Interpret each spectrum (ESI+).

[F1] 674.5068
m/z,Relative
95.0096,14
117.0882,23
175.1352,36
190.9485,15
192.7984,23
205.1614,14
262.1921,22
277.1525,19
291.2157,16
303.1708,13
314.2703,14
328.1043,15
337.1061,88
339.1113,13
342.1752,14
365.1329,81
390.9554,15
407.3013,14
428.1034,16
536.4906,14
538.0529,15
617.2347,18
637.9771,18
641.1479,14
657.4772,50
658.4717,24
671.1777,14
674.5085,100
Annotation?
Tentative composition C33H72NO12+. This scan alone may not settle the call. Retention time: 307 s.

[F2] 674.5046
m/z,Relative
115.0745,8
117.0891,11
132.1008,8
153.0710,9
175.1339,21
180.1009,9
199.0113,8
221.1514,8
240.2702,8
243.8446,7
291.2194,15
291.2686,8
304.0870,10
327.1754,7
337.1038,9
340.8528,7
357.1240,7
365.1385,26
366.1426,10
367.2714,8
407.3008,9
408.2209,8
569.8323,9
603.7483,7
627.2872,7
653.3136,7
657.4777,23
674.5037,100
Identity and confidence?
Tentative composition C33H72NO12+. This scan alone may not settle the call. Retention time: 309 s.

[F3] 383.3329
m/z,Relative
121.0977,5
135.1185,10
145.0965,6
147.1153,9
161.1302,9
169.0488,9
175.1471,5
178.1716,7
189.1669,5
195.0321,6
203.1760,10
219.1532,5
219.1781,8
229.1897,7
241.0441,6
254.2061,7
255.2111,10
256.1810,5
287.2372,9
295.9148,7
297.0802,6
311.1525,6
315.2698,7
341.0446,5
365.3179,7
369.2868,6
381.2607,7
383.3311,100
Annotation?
Ion formula C27H43O+; adduct and structure open. This scan alone may not settle the call. Retention time: 318 s.

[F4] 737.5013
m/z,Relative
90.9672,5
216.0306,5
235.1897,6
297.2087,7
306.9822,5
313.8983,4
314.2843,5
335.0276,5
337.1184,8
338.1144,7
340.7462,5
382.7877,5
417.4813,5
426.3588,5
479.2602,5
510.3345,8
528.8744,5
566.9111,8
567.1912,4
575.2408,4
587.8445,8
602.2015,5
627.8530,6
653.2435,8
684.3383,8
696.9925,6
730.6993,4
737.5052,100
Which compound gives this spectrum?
Ion formula C36H74NaO13+; adduct and structure open. This ion alone may not settle the call. Retention time: 322 s.

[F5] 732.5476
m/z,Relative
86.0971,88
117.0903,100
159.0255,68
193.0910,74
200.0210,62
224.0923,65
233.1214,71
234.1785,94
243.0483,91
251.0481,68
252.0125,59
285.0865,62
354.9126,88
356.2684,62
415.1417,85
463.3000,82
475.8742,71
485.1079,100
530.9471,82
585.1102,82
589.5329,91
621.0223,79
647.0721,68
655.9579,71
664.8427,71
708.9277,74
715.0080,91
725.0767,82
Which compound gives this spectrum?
Tentative composition C36H78NO13+. This scan alone may not settle the call. Some main peaks are unassigned, so the spectrum may be mixed. Retention time: 323 s.

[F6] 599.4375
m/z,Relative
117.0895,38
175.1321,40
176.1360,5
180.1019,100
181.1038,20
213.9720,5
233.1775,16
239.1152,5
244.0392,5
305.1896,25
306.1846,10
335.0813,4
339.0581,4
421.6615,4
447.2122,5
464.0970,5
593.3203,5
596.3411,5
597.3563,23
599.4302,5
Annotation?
Tentative composition C30H63O11+. Some main peaks are unassigned, so the spectrum may be mixed. Retention time: 292 s.

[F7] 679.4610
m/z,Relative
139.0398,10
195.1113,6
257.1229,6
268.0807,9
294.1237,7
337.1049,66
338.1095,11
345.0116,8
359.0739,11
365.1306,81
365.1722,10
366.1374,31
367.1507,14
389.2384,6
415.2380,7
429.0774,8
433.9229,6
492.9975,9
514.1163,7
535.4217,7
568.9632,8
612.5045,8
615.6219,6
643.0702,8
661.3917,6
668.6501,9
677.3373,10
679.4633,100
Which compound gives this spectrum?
Tentative composition C33H68NaO12+. This ion alone may not settle the call. Retention time: 305 s.

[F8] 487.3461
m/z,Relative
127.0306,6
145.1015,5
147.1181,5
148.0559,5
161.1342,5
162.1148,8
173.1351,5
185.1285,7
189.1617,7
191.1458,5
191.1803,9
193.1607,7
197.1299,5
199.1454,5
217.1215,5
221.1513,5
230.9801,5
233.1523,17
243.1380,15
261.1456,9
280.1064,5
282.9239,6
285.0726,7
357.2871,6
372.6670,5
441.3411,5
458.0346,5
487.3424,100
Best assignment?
Tentative composition C30H47O5+. This scan alone may not settle the call. Retention time: 314 s.

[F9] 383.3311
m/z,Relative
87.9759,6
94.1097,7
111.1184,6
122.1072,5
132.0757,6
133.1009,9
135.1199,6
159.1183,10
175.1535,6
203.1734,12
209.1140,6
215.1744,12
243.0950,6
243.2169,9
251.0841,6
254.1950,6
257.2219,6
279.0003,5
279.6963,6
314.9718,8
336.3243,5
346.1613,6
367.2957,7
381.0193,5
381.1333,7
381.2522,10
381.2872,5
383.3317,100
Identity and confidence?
Ion formula C27H43O+; adduct and structure open. This scan alone may not settle the call. Retention time: 317 s.

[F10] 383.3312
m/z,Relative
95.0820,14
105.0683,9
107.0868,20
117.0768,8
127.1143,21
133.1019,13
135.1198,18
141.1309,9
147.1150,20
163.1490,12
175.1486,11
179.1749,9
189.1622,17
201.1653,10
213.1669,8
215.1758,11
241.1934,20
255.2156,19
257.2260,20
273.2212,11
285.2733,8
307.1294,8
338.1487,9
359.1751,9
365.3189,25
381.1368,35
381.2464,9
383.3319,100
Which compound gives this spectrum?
Tentative composition C27H43O+. Retention time: 317 s.

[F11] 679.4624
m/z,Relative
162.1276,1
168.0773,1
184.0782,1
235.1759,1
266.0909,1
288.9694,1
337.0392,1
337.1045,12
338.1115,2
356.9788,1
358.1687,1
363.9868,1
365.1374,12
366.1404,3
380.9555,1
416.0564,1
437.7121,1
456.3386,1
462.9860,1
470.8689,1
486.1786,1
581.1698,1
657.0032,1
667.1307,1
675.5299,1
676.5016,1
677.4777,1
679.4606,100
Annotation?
Tentative composition C33H68NaO12+. This ion alone may not settle the call. Retention time: 308 s.

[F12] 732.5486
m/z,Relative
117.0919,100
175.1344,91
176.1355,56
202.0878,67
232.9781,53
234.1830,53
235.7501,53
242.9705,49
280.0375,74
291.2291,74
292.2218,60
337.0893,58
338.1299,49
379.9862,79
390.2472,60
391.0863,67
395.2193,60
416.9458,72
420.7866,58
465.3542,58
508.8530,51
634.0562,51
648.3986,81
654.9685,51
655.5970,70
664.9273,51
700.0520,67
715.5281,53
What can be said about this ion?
Tentative composition C36H78NO13+. This scan alone may not settle the call. Retention time: 324 s.

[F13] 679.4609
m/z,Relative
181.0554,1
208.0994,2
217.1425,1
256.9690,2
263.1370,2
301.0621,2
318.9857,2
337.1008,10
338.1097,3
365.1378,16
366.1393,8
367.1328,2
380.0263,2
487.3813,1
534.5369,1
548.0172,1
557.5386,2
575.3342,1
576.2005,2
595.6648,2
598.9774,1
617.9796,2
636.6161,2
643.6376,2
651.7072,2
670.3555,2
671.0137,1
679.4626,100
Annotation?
Tentative composition C33H68NaO12+. This ion alone may not settle the call. Retention time: 307 s.

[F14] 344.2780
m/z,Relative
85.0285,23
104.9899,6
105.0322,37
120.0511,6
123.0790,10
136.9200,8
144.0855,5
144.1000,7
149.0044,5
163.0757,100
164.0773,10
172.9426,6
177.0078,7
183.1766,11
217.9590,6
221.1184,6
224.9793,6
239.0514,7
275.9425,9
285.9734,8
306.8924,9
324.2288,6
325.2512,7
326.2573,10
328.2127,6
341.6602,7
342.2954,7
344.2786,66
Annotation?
Ion formula C19H38NO4+; adduct and structure open. This scan alone may not settle the call. Estimated probability 0.97. Retention time: 299 s.
Annotated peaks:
  85.0285 C4H5O2+
  163.0757 C10H11O2+
  344.2786 precursor

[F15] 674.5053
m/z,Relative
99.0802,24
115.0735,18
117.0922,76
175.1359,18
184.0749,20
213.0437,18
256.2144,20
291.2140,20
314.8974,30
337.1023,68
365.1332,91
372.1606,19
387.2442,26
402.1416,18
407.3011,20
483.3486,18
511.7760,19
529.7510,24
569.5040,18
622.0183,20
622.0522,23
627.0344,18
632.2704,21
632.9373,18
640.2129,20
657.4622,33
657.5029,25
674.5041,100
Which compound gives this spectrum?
Tentative composition C33H72NO12+. This scan alone may not settle the call. Retention time: 310 s.

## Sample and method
Organism or sample type: Homo sapiens
Instrument: impact
Extract: ethanol-water (9:1)
Material: feces
Clinical group: healthy
Time: day 24
Method: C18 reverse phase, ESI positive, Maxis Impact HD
Dataset: Malawi Legume Study
